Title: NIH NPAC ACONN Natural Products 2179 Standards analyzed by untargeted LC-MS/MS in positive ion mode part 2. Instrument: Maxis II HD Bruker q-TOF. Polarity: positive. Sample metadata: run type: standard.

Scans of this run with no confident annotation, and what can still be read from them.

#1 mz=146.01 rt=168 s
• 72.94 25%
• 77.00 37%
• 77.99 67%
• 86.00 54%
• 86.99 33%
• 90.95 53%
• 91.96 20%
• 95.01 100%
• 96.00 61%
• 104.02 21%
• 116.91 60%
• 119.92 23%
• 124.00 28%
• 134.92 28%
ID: Reads as inorganic or metal-containing ion. A better scan would help confirm this.

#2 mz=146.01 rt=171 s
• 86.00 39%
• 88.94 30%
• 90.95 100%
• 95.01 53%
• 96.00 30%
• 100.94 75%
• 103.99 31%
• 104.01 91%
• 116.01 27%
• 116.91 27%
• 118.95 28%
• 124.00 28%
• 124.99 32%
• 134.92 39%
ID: Reads as inorganic or metal-containing ion. A better scan would help confirm this.

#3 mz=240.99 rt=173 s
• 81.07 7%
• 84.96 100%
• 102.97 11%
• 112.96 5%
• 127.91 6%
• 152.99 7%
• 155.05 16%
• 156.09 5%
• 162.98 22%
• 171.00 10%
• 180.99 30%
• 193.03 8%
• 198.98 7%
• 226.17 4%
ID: Reads as inorganic or metal-containing ion.

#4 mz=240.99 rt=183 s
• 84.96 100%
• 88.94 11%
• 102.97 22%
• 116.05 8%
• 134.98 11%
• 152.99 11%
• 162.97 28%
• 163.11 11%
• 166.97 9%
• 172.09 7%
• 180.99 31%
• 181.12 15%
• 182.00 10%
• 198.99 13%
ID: Reads as inorganic or metal-containing ion.

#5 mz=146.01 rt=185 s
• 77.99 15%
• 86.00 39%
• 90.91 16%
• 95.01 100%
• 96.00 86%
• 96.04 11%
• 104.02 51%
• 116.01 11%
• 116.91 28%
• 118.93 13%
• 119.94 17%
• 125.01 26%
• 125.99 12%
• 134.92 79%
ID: Reads as inorganic or metal-containing ion. A better scan would help confirm this.

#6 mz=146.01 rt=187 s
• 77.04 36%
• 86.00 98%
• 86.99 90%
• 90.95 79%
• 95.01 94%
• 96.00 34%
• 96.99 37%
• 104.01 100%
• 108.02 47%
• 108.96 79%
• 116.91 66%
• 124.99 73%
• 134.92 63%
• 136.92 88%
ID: Reads as inorganic or metal-containing ion. A better scan would help confirm this.

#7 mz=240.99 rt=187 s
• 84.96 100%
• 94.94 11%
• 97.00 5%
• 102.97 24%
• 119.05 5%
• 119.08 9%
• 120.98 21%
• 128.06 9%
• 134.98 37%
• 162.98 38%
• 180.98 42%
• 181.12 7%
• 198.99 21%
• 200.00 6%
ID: Reads as inorganic or metal-containing ion.

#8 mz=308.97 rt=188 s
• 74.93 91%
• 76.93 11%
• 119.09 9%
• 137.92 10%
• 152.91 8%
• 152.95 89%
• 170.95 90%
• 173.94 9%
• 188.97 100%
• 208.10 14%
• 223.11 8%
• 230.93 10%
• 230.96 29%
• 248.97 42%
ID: Reads as inorganic or metal-containing ion.
